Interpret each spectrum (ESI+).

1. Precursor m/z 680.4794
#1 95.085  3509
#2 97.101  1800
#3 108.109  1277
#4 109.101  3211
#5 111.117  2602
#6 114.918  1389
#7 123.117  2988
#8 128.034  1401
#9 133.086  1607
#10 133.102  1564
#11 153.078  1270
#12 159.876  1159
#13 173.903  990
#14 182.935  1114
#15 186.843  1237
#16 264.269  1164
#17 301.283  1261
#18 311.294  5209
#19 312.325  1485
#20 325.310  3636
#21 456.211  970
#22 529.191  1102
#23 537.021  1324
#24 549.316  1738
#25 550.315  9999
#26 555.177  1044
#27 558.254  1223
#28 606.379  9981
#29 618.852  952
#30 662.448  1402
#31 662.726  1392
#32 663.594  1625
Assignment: Ion formula probably C42H67NO4P+. Another ion of the same compound would help confirm this. Elutes at 66.9 min.

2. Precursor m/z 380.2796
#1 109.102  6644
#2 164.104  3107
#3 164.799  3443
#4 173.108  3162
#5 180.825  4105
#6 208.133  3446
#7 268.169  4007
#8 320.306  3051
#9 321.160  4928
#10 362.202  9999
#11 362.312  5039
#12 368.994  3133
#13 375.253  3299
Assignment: Ion formula probably C22H38NO4+. Elutes at 66.8 min.

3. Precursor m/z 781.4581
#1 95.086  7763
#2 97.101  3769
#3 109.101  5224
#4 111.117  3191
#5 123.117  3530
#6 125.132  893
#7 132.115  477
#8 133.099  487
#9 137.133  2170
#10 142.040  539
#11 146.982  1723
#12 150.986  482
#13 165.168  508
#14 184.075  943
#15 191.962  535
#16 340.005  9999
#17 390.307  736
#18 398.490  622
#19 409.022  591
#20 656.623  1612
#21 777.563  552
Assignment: By mass alone: 137.133 C10H17+, 125.132 C9H17+, 123.117 C9H15+, 111.117 C8H15+, 109.101 C8H13+, 97.101 C7H13+, 95.086 C7H11+. Elutes at 66.0 min.

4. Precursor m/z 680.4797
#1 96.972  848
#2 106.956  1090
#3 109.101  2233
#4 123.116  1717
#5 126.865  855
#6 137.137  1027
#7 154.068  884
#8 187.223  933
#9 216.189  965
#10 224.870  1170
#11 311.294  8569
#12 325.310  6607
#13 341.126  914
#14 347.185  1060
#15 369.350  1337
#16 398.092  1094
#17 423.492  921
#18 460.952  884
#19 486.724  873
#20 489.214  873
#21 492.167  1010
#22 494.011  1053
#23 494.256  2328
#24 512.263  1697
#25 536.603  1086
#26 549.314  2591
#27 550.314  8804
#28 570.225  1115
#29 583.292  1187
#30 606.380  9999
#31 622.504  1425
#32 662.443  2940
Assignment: Ion formula C42H67NO4P+; adduct and structure open. Another ion of the same compound would help confirm this. Elutes at 65.9 min.

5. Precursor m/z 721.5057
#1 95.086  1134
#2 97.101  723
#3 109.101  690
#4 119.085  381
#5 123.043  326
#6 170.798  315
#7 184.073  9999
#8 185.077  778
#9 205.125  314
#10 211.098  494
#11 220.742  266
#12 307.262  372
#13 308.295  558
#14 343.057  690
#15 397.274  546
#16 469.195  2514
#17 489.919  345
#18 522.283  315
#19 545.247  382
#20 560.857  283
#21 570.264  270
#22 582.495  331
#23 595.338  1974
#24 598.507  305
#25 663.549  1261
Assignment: By mass alone: 109.101 C8H13+, 97.101 C7H13+, 95.086 C7H11+. Elutes at 67.1 min.

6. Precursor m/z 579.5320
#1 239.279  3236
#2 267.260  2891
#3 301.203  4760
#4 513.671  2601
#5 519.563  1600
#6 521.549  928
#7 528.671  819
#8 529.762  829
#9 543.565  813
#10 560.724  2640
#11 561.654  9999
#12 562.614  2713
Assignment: Ion formula C37H71O4+; adduct and structure open. A better scan would help confirm this. Elutes at 67.0 min.

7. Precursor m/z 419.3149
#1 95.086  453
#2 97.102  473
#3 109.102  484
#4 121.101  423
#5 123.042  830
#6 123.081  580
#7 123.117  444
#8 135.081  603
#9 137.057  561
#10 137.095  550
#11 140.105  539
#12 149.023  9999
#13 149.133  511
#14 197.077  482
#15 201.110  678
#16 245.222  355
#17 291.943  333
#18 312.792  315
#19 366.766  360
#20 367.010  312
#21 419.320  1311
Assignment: Ion formula probably C26H43O4+. Class: Benzene and substituted derivatives. (p = 0.86). Elutes at 66.1 min.
Annotated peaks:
95.086 C7H11+
97.102 C7H13+
109.102 C8H13+
121.101 C9H13+
123.081 C8H11O+
123.117 C9H15+
135.081 C9H11O+
137.095 C9H13O+
149.023 C8H5O3+
149.133 C11H17+
419.320 precursor

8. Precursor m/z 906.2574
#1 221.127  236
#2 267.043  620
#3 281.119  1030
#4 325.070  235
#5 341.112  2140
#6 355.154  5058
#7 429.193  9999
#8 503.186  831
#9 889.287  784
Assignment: Reads as siloxane background ion. A better scan would help confirm this. (p = 0.93). Elutes at 66.4 min.

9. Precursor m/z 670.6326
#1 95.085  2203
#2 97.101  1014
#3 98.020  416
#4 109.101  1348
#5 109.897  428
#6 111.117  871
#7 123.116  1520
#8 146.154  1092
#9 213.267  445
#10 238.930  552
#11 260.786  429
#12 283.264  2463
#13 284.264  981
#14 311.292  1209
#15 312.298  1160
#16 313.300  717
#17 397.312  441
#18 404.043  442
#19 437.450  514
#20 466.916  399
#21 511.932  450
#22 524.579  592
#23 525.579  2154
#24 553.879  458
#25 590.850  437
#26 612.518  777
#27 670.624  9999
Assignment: By mass alone: 146.154 C8H20NO+, 123.116 C9H15+, 111.117 C8H15+, 109.101 C8H13+, 97.101 C7H13+, 95.085 C7H11+. Elutes at 66.8 min.

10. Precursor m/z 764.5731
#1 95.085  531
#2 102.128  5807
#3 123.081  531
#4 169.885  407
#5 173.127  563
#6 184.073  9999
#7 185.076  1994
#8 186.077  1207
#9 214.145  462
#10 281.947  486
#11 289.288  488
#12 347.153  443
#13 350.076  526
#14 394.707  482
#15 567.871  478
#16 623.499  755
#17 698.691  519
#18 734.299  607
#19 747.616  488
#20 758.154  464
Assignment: By mass alone: 123.081 C8H11O+, 102.128 C6H16N+, 95.085 C7H11+. Elutes at 66.5 min.

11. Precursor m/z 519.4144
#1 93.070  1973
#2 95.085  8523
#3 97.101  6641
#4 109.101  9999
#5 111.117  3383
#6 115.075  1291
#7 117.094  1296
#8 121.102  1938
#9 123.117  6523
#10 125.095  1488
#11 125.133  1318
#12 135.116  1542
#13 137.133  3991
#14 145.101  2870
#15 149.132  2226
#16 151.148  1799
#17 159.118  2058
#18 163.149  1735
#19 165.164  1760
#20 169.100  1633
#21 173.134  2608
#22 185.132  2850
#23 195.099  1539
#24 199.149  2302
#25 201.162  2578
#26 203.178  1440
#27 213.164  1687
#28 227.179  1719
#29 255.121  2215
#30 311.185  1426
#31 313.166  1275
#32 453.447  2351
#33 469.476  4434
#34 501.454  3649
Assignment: By mass alone: 165.164 C12H21+, 163.149 C12H19+, 159.118 C12H15+, 151.148 C11H19+, 145.101 C11H13+, 137.133 C10H17+, 135.116 C10H15+, 125.133 C9H17+, 123.117 C9H15+, 121.102 C9H13+, 111.117 C8H15+, 109.101 C8H13+, 97.101 C7H13+, 95.085 C7H11+, 93.070 C7H9+. Formula candidates: C31H55N2O4+ 0.43. Elutes at 66.8 min.

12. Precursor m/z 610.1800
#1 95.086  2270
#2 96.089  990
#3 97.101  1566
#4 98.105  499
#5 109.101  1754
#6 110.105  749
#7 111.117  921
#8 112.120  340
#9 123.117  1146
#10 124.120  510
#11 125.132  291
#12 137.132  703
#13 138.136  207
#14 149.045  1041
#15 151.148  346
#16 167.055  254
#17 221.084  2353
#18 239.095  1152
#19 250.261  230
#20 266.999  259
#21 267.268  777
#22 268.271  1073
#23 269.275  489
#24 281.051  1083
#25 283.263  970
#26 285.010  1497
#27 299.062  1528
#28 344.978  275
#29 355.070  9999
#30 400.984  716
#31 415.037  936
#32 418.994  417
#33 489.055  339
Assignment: By mass alone: 137.132 C10H17+, 123.117 C9H15+, 111.117 C8H15+, 109.101 C8H13+, 97.101 C7H13+, 95.086 C7H11+. Elutes at 66.3 min.

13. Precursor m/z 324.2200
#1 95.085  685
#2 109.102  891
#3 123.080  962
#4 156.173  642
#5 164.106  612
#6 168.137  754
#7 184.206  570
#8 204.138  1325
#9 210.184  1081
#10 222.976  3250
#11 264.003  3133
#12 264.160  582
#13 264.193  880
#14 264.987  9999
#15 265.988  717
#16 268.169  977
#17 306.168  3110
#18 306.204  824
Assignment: By mass alone: 109.102 C8H13+, 95.085 C7H11+. Elutes at 66.6 min.

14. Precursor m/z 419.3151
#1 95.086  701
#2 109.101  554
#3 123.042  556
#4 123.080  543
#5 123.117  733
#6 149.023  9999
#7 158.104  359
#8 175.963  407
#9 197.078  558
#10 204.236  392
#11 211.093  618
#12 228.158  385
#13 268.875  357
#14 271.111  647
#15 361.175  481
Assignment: Tentatively Diisononyl phthalate, CC(C)CCCCCCOC(=O)c1ccccc1C(=O)OCCCCCCC(C)C or a related isomer (C26H42O4, [M+H]+). Class: Benzene and substituted derivatives. (p = 0.60). Elutes at 67.1 min.
Chance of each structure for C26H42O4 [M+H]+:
Diisononyl phthalate, CC(C)CCCCCCOC(=O)c1ccccc1C(=O)OCCCCCCC(C)C: 60%
Octyl decyl phthalate, CCCCCCCCCCOC(=O)c1ccccc1C(=O)OCCCCCCCC: 3%
Dinonyl phthalate, CCCCCCCCCOC(=O)c1ccccc1C(=O)OCCCCCCCCC: 3%
none of these: 34%
Annotated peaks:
95.086 C7H11+
109.101 C8H13+
123.080 C8H11O+
123.117 C9H15+
149.023 C8H5O3+

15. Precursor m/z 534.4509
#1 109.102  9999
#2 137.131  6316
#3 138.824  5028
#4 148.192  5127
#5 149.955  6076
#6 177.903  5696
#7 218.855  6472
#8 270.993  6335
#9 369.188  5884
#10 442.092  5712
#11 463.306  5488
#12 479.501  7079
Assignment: Ion formula probably C33H60NO4+. Elutes at 67.0 min.

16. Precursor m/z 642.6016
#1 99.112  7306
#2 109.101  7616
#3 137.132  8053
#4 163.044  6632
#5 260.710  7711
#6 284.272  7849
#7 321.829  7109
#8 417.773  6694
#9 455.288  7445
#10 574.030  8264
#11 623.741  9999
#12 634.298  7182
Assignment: Ion formula probably C39H80NO5+. Elutes at 66.2 min.

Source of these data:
Species: Mus musculus; MERS coronavirus
Instrument: LTQ Orbitrap Velos
This injection: method: lipidomics LC-MS/MS positive mode, LTQ Orbitrap Velos, HSS T3; material: lung; time: day 7; dose: 5x10^4 pfu; treatment: icMERS-CoV MA1 infection, 5x10^4 pfu; strain: C57BL/6J-hDPP4
Study: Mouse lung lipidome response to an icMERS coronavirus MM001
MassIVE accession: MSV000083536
